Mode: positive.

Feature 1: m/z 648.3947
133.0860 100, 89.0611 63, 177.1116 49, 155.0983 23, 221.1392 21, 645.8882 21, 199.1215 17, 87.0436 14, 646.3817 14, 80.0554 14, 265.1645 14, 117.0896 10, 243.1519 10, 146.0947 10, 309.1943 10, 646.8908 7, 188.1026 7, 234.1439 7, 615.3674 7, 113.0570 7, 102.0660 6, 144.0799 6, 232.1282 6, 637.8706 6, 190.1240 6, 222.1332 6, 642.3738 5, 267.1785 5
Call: Ion formula probably C32H58NO12+. This scan alone may not settle the call. Confidence 0.79. Elutes at 3.8 min.
Peak assignments: m/z 87.0436 C4H7O2+; m/z 133.0860 C6H13O3+; m/z 144.0799 C10H10N+; m/z 177.1116 C8H17O4+; m/z 221.1392 C10H21O5+; m/z 222.1332 C9H20NO5+; m/z 265.1645 C12H25O6+

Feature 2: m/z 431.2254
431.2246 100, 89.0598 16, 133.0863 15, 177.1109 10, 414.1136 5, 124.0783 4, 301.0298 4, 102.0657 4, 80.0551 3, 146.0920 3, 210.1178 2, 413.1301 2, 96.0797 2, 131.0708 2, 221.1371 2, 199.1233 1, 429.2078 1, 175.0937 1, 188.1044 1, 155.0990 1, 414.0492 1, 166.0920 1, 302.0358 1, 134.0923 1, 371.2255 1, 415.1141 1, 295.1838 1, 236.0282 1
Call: Fragments with one fitting formula: 146.0920 C5H12N3O2+, 133.0863 C6H13O3+, 131.0708 C6H11O3+, 102.0657 C3H8N3O+, 89.0598 C4H9O2+. Elutes at 3.8 min.

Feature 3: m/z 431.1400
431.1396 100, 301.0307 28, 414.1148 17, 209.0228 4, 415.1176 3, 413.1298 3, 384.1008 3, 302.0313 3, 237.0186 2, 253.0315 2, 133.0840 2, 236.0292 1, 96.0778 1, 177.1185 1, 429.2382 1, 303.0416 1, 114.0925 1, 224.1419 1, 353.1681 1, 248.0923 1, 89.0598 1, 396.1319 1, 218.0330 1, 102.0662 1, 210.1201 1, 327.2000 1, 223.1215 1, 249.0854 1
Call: Losses from the precursor: NH3 to 414.1148, H2O to 413.1298. Tentative formulas, best first: C23H24N2NaO3S+, score 0.21. Elutes at 3.8 min.

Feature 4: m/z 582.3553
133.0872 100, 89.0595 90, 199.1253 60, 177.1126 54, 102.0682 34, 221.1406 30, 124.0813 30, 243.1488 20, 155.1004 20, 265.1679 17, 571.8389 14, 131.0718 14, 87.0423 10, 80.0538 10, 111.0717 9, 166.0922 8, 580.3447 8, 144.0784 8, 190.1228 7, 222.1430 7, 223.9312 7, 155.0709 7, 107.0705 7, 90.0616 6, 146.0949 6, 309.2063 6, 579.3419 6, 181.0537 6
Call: Fragments with one fitting formula: 155.0709 C8H11O3+, 107.0705 C4H11O3+, 89.0595 C4H9O2+. Elutes at 3.7 min.

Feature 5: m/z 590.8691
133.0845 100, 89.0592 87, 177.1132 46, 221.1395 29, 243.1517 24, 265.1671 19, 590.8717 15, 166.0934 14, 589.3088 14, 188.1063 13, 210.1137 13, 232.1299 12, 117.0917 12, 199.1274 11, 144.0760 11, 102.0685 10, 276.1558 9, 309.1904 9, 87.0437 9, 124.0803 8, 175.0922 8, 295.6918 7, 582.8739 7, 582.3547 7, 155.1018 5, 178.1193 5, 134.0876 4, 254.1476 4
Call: Fragments with one fitting formula: 144.0760 C5H10N3O2+, 117.0917 C6H13O2+, 89.0592 C4H9O2+, 87.0437 C4H7O2+. Elutes at 3.7 min.

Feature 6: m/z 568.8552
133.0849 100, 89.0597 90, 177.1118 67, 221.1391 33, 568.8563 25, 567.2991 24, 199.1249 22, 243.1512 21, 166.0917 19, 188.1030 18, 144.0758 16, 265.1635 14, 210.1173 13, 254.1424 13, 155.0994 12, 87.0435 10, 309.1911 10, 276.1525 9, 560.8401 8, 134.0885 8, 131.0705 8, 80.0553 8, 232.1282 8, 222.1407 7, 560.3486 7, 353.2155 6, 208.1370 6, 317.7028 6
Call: Fragments with one fitting formula: 131.0705 C6H11O3+, 89.0597 C4H9O2+, 87.0435 C4H7O2+. Elutes at 3.7 min.

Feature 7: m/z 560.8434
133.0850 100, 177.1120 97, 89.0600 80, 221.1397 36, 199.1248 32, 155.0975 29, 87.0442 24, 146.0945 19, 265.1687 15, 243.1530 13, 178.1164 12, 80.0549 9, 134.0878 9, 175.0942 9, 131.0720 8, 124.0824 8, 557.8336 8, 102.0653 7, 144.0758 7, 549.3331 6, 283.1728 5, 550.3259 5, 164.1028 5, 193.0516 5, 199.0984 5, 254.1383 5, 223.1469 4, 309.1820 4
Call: Fragments with one fitting formula: 144.0758 C5H10N3O2+, 102.0653 C3H8N3O+, 89.0600 C4H9O2+, 87.0442 C4H7O2+. Elutes at 3.7 min.

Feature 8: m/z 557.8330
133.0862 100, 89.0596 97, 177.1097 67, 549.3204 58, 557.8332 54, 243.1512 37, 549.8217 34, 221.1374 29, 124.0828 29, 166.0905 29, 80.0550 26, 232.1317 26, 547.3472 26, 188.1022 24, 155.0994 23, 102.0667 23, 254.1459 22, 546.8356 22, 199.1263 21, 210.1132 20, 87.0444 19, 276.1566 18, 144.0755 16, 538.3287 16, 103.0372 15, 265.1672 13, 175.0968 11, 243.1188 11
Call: Fragments with one fitting formula: 133.0862 C6H13O3+, 89.0596 C4H9O2+, 87.0444 C4H7O2+. Elutes at 3.7 min.

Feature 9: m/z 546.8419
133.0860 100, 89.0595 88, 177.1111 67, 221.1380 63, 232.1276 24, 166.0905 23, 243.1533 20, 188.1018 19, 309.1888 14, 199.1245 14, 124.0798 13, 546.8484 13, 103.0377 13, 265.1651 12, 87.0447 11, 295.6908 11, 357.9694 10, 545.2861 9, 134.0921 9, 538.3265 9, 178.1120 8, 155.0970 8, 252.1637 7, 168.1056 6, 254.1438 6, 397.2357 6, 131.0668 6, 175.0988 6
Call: Fragments with one fitting formula: 133.0860 C6H13O3+, 89.0595 C4H9O2+, 87.0447 C4H7O2+. Elutes at 3.7 min.

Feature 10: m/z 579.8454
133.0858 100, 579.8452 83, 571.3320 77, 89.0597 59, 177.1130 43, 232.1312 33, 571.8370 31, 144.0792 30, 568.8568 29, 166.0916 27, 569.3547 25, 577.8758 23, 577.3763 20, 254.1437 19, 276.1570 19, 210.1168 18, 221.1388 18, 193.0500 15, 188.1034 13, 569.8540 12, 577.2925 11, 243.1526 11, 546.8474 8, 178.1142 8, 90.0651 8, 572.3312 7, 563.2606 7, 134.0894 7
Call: Fragments with one fitting formula: 133.0858 C6H13O3+, 89.0597 C4H9O2+. Elutes at 3.7 min.

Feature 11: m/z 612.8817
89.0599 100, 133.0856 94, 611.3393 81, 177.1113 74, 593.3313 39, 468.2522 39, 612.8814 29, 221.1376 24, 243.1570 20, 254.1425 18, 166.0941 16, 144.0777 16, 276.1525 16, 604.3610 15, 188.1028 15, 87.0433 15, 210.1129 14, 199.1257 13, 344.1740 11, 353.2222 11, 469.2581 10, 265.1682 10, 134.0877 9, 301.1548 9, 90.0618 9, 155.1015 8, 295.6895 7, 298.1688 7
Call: Fragments with one fitting formula: 89.0599 C4H9O2+, 87.0433 C4H7O2+. Elutes at 3.8 min.

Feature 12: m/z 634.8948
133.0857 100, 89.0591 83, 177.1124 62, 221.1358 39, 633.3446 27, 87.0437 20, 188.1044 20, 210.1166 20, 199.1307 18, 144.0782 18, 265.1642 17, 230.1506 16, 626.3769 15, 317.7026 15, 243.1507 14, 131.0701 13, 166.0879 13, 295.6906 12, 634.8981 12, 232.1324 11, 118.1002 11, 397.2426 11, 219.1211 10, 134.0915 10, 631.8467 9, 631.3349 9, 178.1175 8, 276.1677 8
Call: Fragments with one fitting formula: 131.0701 C6H11O3+, 89.0591 C4H9O2+, 87.0437 C4H7O2+. Elutes at 3.8 min.

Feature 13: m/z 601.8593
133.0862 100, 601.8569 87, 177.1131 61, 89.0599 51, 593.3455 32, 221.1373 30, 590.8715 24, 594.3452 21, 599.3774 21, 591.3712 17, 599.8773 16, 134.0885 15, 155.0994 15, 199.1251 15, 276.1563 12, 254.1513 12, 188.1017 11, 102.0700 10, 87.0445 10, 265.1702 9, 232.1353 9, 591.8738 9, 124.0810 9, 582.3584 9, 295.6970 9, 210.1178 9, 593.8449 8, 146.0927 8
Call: Fragments with one fitting formula: 133.0862 C6H13O3+, 89.0599 C4H9O2+, 87.0445 C4H7O2+. Elutes at 3.8 min.

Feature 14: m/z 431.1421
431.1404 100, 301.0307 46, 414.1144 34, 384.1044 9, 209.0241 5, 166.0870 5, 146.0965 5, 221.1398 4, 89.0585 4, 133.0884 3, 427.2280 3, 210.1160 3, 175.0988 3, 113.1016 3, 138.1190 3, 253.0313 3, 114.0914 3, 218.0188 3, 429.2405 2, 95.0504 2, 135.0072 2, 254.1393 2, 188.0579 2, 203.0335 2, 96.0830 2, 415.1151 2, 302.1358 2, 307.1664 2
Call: Losses from the precursor: NH3 to 414.1144. Fragments with one fitting formula: 166.0870 C9H12NO2+, 146.0965 C10H12N+, 114.0914 C6H12NO+. Tentative formulas, best first: C19H24N2NaO8+, score 0.39; C25H23N2O3S+, score 0.27; C17H27N4O5S2+, score 0.14. Elutes at 3.8 min.

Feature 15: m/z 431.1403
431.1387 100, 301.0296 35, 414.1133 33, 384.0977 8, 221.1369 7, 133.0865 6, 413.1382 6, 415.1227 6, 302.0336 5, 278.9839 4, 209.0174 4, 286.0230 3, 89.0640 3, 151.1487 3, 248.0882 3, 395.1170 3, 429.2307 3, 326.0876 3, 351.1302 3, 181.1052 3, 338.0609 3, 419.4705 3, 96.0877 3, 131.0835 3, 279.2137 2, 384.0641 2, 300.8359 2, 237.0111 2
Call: Losses from the precursor: NH3 to 414.1133. Tentative formulas, best first: C16H23N4O10+, score 0.73. Under C16H23N4O10+: fragments: 414.1133 C16H20N3O10+, 338.0609 C13H12N3O8+, 326.0876 C14H16NO8+, 301.0296 C10H9N2O9+, 278.9839 C5H3N4O10+, 248.0882 C8H14N3O6+, 151.1487 C11H19+, 133.0865 C6H13O3+. Elutes at 3.7 min.

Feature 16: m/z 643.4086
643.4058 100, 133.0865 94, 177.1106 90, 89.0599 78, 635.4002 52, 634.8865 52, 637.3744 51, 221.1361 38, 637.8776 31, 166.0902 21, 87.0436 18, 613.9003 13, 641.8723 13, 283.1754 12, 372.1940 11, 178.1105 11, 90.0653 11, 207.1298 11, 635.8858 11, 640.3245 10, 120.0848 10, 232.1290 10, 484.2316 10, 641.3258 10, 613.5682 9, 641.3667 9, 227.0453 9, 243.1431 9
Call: Ion formula probably C34H59O11+. This scan alone may not settle the call. Elutes at 3.8 min.

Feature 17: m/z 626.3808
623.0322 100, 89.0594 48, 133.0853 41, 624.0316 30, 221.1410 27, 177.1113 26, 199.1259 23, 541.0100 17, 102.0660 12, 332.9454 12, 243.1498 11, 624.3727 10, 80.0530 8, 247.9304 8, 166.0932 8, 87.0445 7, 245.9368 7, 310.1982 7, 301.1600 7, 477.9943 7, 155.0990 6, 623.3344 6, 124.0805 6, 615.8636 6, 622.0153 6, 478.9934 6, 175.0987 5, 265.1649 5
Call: Fragments with one fitting formula: 102.0660 C3H8N3O+, 89.0594 C4H9O2+, 87.0445 C4H7O2+. Elutes at 3.8 min.

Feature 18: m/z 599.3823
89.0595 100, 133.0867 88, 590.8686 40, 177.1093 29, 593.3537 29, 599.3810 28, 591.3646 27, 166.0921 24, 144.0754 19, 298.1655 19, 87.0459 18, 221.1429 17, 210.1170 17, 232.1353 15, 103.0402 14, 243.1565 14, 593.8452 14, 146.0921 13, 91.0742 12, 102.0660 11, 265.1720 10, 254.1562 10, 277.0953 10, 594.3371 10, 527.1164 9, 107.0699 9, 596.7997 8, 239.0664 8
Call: Fragments with one fitting formula: 146.0921 C5H12N3O2+, 107.0699 C4H11O3+, 102.0660 C3H8N3O+, 89.0595 C4H9O2+. Elutes at 3.8 min.

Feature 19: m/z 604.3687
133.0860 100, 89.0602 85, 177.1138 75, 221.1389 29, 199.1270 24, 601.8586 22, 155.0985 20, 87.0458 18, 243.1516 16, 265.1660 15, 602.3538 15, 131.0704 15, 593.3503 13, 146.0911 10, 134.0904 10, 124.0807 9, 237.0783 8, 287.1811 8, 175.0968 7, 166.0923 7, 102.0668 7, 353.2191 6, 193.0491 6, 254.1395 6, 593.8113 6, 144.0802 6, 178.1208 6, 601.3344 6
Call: The ion is C30H54NO11+. This scan alone may not settle the call. Confidence 0.94. Elutes at 3.8 min.
Peak assignments: m/z 89.0602 C4H9O2+; m/z 131.0704 C6H11O3+; m/z 133.0860 C6H13O3+; m/z 144.0802 C10H10N+; m/z 175.0968 C8H15O4+; m/z 177.1138 C11H15NO+•; m/z 193.0491 C10H9O4+; m/z 221.1389 C10H21O5+; m/z 254.1395 C13H20NO4+; m/z 265.1660 C15H23NO3+•

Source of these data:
Species: Homo sapiens
MS platform: maXis impact HD
Material: stool (fecal swab)
Method: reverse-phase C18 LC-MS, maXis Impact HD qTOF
Extract: 90% ethanol-water
Study: American Gut Phase 1 - Metabolomics
